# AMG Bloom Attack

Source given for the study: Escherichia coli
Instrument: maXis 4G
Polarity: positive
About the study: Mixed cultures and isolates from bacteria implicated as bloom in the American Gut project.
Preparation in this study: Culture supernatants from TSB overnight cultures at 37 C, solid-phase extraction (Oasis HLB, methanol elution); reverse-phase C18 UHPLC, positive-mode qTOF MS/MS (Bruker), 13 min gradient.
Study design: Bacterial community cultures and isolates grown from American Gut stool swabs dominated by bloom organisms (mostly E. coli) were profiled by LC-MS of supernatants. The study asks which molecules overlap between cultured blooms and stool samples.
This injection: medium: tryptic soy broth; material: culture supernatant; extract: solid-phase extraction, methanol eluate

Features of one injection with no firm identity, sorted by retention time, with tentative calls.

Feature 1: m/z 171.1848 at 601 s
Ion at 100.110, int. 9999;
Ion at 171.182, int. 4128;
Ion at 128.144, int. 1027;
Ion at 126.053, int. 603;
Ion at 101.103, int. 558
Ion formula C10H23N2+; adduct and structure open. A better scan would help confirm this. Some main peaks are unassigned, so the spectrum may be mixed.

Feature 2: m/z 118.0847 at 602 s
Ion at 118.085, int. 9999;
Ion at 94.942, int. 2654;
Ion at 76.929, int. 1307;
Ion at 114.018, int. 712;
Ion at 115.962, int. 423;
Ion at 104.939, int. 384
Likely inorganic or metal-containing ion. A better scan would help confirm this.

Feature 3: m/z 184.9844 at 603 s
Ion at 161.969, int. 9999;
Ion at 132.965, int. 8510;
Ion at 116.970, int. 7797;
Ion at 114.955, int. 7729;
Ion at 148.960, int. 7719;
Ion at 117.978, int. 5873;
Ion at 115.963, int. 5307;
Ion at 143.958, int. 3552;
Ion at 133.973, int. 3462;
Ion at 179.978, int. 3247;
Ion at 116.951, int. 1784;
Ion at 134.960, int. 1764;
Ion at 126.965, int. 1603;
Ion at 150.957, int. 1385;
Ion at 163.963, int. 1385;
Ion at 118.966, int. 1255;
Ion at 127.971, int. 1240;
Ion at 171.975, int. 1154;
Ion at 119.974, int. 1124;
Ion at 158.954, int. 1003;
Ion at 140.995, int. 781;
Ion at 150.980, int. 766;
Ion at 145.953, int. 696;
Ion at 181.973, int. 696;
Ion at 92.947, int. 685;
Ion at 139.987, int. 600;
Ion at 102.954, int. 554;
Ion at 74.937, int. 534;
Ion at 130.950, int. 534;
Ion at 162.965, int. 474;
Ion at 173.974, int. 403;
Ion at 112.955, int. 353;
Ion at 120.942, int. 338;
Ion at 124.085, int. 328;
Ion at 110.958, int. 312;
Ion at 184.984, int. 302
Likely inorganic or metal-containing ion.

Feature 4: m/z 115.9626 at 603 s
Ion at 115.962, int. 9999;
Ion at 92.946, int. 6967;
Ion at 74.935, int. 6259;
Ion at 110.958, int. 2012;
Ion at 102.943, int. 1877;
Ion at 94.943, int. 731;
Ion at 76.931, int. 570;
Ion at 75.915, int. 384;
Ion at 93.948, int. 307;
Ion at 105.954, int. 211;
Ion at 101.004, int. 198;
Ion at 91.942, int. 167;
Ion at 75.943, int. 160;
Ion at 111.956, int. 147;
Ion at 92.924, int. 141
Likely inorganic or metal-containing ion. A better scan would help confirm this.

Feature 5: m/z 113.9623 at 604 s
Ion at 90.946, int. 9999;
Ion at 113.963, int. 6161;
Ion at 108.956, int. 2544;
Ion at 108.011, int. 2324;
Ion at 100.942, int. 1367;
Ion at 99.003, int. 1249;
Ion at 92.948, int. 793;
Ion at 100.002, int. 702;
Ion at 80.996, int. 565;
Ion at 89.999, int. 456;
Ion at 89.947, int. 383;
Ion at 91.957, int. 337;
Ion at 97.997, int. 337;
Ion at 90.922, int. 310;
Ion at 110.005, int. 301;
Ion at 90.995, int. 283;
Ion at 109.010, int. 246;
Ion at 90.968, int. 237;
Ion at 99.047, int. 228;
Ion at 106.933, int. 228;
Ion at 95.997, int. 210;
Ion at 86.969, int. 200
Likely inorganic or metal-containing ion.

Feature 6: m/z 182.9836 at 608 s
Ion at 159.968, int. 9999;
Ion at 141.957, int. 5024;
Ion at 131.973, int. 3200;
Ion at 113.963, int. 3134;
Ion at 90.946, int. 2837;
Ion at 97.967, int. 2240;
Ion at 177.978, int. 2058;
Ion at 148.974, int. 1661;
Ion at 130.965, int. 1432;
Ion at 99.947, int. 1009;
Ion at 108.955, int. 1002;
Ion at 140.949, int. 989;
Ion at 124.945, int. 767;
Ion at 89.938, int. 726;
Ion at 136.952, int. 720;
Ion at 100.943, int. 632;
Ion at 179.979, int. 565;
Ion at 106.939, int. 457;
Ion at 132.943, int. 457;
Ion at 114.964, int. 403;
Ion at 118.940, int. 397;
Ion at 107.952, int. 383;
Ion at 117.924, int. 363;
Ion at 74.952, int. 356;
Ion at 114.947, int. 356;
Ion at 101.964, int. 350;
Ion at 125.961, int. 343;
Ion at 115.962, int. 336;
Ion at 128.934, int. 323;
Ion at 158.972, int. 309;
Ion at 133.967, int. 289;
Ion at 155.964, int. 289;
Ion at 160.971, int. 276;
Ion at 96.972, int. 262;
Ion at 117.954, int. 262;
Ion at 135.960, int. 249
Likely inorganic or metal-containing ion.

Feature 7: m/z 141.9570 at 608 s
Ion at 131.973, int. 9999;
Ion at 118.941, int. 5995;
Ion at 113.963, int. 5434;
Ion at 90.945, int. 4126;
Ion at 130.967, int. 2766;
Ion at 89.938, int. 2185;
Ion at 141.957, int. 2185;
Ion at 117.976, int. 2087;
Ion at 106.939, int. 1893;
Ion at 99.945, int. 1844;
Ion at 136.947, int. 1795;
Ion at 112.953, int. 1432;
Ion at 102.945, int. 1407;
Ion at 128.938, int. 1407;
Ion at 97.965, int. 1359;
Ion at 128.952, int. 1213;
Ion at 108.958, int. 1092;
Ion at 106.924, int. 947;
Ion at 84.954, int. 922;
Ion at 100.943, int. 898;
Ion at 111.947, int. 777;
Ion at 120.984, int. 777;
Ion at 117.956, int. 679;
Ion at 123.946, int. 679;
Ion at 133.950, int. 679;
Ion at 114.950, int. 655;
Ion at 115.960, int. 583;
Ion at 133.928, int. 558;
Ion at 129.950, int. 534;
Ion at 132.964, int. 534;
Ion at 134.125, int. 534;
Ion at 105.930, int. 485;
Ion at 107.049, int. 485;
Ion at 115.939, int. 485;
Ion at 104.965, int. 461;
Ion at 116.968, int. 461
Likely inorganic or metal-containing ion.

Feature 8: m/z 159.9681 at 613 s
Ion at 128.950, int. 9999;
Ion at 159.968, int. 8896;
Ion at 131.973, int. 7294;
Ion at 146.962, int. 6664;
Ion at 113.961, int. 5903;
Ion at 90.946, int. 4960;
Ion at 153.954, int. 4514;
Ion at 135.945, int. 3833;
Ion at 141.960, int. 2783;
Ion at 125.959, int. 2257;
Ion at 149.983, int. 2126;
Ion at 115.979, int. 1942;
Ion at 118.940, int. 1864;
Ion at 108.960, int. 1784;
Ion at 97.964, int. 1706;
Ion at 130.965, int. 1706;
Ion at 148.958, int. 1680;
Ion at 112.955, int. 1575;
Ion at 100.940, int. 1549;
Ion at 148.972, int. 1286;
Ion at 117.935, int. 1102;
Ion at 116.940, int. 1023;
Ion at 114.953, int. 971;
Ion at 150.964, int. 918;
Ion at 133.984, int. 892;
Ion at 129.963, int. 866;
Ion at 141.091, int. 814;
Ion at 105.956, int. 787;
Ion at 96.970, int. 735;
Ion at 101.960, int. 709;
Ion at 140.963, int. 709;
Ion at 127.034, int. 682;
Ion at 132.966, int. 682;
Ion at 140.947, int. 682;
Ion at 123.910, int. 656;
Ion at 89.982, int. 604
Likely inorganic or metal-containing ion.

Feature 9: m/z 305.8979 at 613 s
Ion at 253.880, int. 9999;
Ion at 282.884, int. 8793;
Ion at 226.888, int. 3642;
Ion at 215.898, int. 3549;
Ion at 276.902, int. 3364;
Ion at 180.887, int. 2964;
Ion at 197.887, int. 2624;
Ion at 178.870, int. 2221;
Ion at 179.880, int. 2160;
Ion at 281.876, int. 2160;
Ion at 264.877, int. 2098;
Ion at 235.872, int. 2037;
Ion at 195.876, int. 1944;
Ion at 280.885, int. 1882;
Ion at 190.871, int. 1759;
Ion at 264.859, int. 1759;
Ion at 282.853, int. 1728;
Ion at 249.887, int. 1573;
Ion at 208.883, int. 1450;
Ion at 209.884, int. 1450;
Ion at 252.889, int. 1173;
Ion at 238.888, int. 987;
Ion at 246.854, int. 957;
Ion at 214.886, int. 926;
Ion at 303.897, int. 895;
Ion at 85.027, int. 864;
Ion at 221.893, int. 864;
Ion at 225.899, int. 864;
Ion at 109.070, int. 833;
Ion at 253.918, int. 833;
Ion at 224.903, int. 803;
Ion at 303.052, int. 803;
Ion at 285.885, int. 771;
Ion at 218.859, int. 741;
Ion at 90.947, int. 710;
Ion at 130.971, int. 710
Likely inorganic or metal-containing ion. A better scan would help confirm this.

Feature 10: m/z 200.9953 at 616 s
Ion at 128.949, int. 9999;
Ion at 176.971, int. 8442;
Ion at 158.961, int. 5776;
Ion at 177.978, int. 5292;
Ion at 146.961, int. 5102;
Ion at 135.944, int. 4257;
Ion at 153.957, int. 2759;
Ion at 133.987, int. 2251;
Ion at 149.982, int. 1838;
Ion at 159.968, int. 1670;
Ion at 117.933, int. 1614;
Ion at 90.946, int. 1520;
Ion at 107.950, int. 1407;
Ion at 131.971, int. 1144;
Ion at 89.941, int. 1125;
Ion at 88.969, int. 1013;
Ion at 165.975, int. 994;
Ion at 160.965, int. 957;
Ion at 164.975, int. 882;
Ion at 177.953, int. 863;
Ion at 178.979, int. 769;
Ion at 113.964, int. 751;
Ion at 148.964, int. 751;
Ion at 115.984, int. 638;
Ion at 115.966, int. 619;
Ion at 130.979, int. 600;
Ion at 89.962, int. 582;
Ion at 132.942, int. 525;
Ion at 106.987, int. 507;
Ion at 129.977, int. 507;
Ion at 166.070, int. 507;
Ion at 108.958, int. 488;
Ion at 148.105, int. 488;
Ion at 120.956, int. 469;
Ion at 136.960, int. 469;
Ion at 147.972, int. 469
Likely inorganic or metal-containing ion.

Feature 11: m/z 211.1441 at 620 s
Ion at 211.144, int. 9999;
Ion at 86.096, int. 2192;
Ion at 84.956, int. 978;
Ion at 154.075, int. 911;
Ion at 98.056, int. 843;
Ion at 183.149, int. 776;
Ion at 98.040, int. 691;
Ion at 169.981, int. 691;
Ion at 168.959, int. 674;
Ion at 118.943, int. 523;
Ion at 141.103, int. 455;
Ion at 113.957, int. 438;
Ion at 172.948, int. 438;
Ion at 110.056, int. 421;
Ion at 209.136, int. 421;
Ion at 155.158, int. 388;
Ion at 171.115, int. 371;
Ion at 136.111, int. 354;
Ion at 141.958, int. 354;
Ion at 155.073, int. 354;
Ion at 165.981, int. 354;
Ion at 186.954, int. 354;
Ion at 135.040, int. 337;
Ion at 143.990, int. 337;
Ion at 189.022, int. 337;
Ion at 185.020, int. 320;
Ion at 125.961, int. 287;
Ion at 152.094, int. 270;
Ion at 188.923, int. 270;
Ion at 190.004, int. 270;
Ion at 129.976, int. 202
Best ion formula, uncertain: C11H19N2O2+.

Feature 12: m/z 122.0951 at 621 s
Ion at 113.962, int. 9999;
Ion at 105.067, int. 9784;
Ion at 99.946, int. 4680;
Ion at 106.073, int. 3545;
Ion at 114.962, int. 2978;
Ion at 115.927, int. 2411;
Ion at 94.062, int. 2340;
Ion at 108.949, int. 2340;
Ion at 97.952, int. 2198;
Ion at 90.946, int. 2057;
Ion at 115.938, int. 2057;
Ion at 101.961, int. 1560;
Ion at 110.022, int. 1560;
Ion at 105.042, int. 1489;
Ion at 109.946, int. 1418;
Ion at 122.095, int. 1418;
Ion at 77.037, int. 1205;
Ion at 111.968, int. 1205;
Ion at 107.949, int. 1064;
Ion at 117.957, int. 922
Ion formula C8H12N+; adduct and structure open. A better scan would help confirm this. Some main peaks are unassigned, so the spectrum may be mixed.

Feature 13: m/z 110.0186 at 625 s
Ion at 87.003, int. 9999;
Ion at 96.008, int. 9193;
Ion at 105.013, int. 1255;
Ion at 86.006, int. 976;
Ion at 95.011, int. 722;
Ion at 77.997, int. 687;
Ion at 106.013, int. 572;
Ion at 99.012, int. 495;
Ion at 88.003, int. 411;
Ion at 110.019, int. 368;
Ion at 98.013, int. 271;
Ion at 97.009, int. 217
Likely magnesium adduct ion: MgC2H7O2Na+.

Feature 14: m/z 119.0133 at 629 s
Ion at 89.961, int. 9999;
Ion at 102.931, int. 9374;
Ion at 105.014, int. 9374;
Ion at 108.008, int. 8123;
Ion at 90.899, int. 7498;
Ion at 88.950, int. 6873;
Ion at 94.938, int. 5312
Likely inorganic or metal-containing ion. A better scan would help confirm this.

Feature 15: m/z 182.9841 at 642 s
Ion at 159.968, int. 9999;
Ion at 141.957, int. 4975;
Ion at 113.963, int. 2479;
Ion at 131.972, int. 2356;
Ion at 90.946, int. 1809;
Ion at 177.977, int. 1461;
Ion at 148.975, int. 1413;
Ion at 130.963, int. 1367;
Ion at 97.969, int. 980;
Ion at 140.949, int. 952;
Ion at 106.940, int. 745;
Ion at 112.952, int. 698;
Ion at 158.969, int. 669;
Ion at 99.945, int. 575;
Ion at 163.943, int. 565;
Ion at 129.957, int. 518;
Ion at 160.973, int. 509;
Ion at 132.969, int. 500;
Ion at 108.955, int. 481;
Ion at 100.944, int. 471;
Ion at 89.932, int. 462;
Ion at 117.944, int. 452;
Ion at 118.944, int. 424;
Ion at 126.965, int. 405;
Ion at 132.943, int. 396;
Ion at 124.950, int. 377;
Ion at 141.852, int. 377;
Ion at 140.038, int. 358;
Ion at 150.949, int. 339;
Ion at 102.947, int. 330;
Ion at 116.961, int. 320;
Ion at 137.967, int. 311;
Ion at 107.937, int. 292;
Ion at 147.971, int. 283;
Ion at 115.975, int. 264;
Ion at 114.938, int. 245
Likely inorganic or metal-containing ion. A better scan would help confirm this.

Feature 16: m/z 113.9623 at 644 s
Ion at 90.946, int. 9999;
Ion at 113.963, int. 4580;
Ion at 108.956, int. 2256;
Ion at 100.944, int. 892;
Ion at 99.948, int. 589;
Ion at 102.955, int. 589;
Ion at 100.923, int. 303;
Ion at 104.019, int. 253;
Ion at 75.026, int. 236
Likely iron adduct ion: FeC2H4NO+. A better scan would help confirm this.
